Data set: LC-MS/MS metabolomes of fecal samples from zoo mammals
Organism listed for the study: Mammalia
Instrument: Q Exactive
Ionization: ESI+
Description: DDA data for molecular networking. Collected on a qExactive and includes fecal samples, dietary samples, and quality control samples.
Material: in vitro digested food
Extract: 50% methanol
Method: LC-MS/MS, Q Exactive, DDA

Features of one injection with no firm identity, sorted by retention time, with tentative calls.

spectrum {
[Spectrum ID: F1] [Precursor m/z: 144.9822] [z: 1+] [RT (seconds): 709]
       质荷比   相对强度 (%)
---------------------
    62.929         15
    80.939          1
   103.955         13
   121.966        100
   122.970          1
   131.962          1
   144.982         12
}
Likely inorganic or metal-containing ion. Estimated probability 0.80.

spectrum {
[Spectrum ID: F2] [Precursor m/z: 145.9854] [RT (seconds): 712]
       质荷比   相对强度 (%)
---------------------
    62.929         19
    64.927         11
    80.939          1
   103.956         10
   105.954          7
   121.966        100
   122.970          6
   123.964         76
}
Likely inorganic or metal-containing ion. Estimated probability 0.80.

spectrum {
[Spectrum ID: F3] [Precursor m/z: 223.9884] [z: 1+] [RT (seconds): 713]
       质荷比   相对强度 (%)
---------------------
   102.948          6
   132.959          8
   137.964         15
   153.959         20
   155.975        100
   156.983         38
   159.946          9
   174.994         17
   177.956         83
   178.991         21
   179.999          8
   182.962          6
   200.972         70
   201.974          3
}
Likely inorganic or metal-containing ion. Estimated probability 0.80.

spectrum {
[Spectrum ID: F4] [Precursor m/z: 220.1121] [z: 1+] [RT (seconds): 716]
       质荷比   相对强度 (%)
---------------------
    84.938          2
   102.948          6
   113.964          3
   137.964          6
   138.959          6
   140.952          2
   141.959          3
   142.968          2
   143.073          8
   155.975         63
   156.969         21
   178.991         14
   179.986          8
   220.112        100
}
Likely formula C16H13N ([M+H]+, ion C16H14N+).

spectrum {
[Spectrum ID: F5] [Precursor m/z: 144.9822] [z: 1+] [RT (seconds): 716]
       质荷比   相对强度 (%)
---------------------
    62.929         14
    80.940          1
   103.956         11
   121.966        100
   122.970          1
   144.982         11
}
Likely inorganic or metal-containing ion. Estimated probability 0.80.

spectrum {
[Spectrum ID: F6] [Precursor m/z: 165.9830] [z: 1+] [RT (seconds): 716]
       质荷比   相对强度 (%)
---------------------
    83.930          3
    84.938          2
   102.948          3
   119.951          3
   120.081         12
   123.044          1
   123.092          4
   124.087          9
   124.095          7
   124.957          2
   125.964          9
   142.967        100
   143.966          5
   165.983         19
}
Likely inorganic or metal-containing ion. Estimated probability 0.80.

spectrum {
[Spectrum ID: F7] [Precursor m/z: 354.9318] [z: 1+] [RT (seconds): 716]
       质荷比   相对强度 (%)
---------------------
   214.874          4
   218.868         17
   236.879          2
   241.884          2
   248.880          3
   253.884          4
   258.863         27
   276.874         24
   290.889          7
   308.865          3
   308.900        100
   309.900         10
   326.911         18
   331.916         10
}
Likely inorganic or metal-containing ion. Estimated probability 0.80.

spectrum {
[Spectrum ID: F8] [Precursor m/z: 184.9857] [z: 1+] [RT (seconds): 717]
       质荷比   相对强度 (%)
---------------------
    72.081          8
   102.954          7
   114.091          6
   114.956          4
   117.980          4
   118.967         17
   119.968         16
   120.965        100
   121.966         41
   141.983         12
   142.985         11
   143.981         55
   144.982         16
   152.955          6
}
Likely inorganic or metal-containing ion. Estimated probability 0.80.
